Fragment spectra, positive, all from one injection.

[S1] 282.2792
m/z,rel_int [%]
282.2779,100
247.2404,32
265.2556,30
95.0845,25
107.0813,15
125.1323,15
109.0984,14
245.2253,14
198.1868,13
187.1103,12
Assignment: Neutral losses: H2O + NH3 to 247.2404. Fragment formulas: 247.2404 C18H31+, 125.1323 C9H17+, 95.0845 C7H11+. The ion is C18H36NO+. Eluted at 442 s.

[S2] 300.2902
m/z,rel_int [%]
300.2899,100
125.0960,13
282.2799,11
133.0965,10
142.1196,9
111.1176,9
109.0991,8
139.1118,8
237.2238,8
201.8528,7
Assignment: Peaks explained: 139.1118 C9H15O+, 125.0960 C8H13O+. The ion is C18H38NO2+. Eluted at 440 s.

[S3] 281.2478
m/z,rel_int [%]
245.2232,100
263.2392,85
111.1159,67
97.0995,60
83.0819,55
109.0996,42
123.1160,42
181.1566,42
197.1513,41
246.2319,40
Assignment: Fragments: 123.1160 C9H15+, 111.1159 C8H15+. The ion is C18H33O2+. Eluted at 445 s.

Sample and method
Organism: Homo sapiens
Acquired on: maXis
Preparation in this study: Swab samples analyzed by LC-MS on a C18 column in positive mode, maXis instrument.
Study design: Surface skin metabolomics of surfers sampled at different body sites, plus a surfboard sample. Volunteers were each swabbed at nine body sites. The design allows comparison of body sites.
Material: skin swab, hand
Method: C18 column, positive mode, maXis
Dataset: Surferbiome London
